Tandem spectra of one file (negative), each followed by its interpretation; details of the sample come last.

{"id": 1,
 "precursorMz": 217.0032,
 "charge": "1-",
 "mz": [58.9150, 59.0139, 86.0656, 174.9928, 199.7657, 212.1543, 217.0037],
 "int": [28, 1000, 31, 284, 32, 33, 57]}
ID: Neutral losses: C2H2O to 174.9928. Ranked ion formulas (unconfirmed): C4H11O6P2- (68% of fragment height). Eluted at 10.3 min. Energy setting: 77.

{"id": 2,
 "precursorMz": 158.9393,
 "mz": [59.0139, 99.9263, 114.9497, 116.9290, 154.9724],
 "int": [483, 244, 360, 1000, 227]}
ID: Likely inorganic or metal-containing ion. Estimated probability 0.80. Eluted at 10.3 min. Energy setting: 77.

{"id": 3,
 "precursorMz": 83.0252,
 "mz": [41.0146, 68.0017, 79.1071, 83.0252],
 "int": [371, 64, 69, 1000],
 "ann": ["", "C2N2O-•", "", "C3H3N2O- (precursor)"]}
ID: Likely formula C3H4N2O ([M-H]-, ion C3H3N2O-). Estimated probability 0.78. Eluted at 10.3 min. Energy setting: 77.
Possible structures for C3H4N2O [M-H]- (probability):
  0.28 1,3-Dihydroimidazol-2-one, O=c1[nH]cc[nH]1
  0.04 Cyanoacetamide, N#CCC(N)=O
  0.68 none of these

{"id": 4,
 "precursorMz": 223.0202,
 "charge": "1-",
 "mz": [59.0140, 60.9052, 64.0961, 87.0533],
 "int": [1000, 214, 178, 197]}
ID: Likely salt cluster ion: C6H9O6Na2-. A better scan would help confirm this. Estimated probability 0.95. Eluted at 10.3 min. Energy setting: 77.

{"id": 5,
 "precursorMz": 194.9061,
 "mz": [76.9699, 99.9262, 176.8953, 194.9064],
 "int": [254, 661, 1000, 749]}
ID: Likely inorganic or metal-containing ion. Estimated probability 0.80. Eluted at 10.3 min. Energy setting: 77.

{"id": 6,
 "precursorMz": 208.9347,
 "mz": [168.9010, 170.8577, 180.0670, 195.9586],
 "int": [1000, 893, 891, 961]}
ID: Likely inorganic or metal-containing ion. Estimated probability 0.65. Eluted at 10.3 min. Energy setting: 77.

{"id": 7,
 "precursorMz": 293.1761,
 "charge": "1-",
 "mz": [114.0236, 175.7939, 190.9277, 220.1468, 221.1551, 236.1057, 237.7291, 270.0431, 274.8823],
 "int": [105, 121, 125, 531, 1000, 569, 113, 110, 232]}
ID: Ranked ion formulas (unconfirmed): C17H25O4- (53% of fragment height). Eluted at 10.3 min. Energy setting: 77.

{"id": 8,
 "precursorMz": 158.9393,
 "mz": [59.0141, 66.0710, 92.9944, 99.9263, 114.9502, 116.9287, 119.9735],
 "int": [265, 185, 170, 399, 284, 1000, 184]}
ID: Likely inorganic or metal-containing ion. Estimated probability 0.80. Eluted at 10.3 min. Energy setting: 77.

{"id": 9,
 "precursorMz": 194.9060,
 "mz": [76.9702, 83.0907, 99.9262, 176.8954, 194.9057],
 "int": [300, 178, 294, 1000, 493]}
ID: Likely inorganic or metal-containing ion. Estimated probability 0.80. Eluted at 10.4 min. Energy setting: 77.

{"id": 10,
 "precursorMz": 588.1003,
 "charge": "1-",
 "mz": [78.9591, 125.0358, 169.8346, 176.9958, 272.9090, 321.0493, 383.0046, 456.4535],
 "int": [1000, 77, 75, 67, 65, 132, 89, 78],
 "ann": ["O3P-", "C5H5N2O2-", "", "C5H6O5P-", "", "C10H14N2O8P-", "C10H13N2O10P2-", ""]}
ID: [M-H]- of C18H29N3O15P2; a weak lead is TDP-Fuc-4-Nac, CC(=O)NC1C(C)OC(OP(=O)(O)OP(=O)(O)OCC2OC(n3cc(C)c(=O)[nH]c3=O)CC2O)C(O)C1O or something close to it. Estimated probability 0.52. Eluted at 10.4 min. Energy setting: 77.
Possible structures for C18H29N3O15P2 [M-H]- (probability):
  0.13 TDP-Fuc-4-Nac, CC(=O)NC1C(C)OC(OP(=O)(O)OP(=O)(O)OCC2OC(n3cc(C)c(=O)[nH]c3=O)CC2O)C(O)C1O
  0.08 CC(=O)NC1C(O)C(C)OC(OP(=O)(O)OP(=O)(O)OCC2OC(n3cc(C)c(=O)[nH]c3=O)CC2O)C1O
  0.03 COC1C(C)OC(OP(=O)(O)OP(=O)(O)OCC2OC(n3cc(C)c(=O)[nH]c3=O)CC2O)CC1(C)[N+](=O)[O-]
  0.03 CC(=O)NC1C(OP(=O)(O)OP(=O)(O)OCC2OC(n3cc(C)c(=O)[nH]c3=O)CC2O)OC(C)C(O)C1O (in silico)
  0.73 none of these

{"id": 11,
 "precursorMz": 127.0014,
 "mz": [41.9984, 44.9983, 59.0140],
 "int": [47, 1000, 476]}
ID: Likely salt cluster ion: C3H4O4Na-. Estimated probability 0.97. Eluted at 10.4 min. Energy setting: 77.

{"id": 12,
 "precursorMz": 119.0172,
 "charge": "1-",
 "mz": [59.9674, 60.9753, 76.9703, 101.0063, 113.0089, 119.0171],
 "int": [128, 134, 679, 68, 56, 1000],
 "ann": ["", "CHOS- loss of C3H6O", "CHO2S- loss of C3H6", "C4H5OS- loss of H2O", "", "C4H7O2S- (precursor)"]}
ID: Best ion formula, uncertain: C4H7O2S-. Estimated probability 0.51. The spectrum may be mixed. Eluted at 10.3 min. Energy setting: 77.

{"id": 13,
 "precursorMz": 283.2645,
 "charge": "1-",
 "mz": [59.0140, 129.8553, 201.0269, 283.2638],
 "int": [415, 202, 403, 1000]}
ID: Likely formula C18H36O2 ([M-H]-, ion C18H35O2-). Eluted at 10.4 min. Energy setting: 77.

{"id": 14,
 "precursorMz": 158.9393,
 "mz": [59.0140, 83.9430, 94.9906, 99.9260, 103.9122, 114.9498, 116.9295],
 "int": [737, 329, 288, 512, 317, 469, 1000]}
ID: Likely inorganic or metal-containing ion. Estimated probability 0.80. Eluted at 10.4 min. Energy setting: 77.

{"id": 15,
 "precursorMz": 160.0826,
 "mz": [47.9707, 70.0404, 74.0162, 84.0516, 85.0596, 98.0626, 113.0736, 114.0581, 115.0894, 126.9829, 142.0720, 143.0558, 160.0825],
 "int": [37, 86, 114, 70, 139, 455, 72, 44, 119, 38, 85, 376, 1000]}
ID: Neutral losses: NH3 to 143.0558, H2O to 142.0720. Eluted at 10.4 min. Energy setting: 77.

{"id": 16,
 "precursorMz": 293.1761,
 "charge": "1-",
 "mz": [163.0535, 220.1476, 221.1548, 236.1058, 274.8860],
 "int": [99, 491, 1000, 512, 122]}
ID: Ranked ion formulas (unconfirmed): C17H25O4- (78% of fragment height). The first would be C15H22O2 as [M+CH3COO]-. Eluted at 10.3 min. Energy setting: 77.

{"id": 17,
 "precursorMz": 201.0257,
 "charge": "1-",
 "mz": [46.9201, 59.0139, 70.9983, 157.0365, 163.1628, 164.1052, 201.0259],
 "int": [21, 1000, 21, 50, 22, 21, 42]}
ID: Ranked ion formulas (unconfirmed): C5H13O4S2- (55% of fragment height). Eluted at 10.4 min. Energy setting: 77.

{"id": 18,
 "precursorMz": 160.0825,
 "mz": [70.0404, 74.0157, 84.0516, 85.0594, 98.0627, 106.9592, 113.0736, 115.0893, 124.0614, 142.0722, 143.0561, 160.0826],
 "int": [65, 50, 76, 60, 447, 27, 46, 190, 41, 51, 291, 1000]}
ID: Neutral losses: NH3 to 143.0561, H2O to 142.0722. Eluted at 10.3 min. Energy setting: 77.

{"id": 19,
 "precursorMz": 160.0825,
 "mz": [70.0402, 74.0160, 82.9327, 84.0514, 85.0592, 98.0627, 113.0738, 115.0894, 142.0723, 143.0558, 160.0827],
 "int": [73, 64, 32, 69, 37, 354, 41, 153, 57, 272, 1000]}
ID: Neutral losses: NH3 to 143.0558, H2O to 142.0723. Eluted at 10.4 min. Energy setting: 77.

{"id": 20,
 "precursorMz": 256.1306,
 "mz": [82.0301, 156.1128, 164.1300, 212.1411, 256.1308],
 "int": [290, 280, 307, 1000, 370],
 "ann": ["C4H4NO-", "", "", "C10H18N3O2- loss of CO2", "C11H18N3O4- (precursor)"]}
ID: Likely formula C11H19N3O4 ([M-H]-, ion C11H18N3O4-). Estimated probability 0.71. Eluted at 10.4 min. Energy setting: 77.
Possible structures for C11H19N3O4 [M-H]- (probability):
  0.17 PyroGlu-Lys, NCCCCC(NC(=O)C1CCC(=O)N1)C(=O)O
  0.04 NCCCCC(N)C(=O)N1C(=O)CCC1C(=O)O (in silico)
  0.79 none of these

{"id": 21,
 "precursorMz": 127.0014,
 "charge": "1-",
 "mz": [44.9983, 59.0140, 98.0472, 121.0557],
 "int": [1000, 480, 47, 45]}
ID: Likely salt cluster ion: C3H4O4Na-. Estimated probability 0.97. Eluted at 10.3 min. Energy setting: 77.

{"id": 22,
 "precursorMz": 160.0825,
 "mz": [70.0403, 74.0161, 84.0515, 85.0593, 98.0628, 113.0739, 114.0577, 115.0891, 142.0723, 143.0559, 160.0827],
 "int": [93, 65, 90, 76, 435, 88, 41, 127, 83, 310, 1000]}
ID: Neutral losses: NH3 to 143.0559, H2O to 142.0723. Eluted at 10.3 min. Energy setting: 77.

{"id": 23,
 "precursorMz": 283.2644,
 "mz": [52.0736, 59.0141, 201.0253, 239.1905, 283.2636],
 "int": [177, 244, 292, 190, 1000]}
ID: Likely formula C18H36O2 ([M-H]-, ion C18H35O2-). Eluted at 10.3 min. Energy setting: 77.

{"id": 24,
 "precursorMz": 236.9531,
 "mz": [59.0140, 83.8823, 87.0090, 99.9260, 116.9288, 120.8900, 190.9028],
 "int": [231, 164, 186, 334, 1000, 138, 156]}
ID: No annotation. Eluted at 10.4 min. Energy setting: 77.

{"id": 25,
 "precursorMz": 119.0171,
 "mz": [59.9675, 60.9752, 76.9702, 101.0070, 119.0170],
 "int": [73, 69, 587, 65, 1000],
 "ann": ["", "CHOS- loss of C3H6O", "CHO2S- loss of C3H6", "C4H5OS- loss of H2O", "C4H7O2S- (precursor)"]}
ID: Best ion formula, uncertain: C4H7O2S-. Class: Sulfonyls. Estimated probability 0.51. Eluted at 10.3 min. Energy setting: 77.

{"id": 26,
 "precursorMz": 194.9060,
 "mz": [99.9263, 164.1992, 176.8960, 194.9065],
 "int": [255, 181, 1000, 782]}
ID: Likely inorganic or metal-containing ion. A better scan would help confirm this. Estimated probability 0.78. Eluted at 10.3 min. Energy setting: 77.

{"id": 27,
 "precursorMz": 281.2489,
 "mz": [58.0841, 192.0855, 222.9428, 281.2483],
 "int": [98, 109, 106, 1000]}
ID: Ion formula C18H33O2-; adduct and structure open. Eluted at 10.2 min. Energy setting: 77.

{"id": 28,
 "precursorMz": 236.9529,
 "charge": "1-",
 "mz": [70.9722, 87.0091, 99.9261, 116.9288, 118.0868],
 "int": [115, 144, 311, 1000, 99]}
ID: Likely inorganic or metal-containing ion. A better scan would help confirm this. Estimated probability 0.78. Eluted at 10.3 min. Energy setting: 77.

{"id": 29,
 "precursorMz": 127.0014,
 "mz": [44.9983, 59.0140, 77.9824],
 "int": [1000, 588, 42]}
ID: Likely salt cluster ion: C3H4O4Na-. A better scan would help confirm this. Estimated probability 0.95. Eluted at 10.3 min. Energy setting: 77.

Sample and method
Organism: Escherichia coli
Acquired on: Thermo Orbitrap Exploris 240
Sample: time: 4 h; strain: clinical isolate; material: bacterial cell pellet; dose: 4x MIC
Study: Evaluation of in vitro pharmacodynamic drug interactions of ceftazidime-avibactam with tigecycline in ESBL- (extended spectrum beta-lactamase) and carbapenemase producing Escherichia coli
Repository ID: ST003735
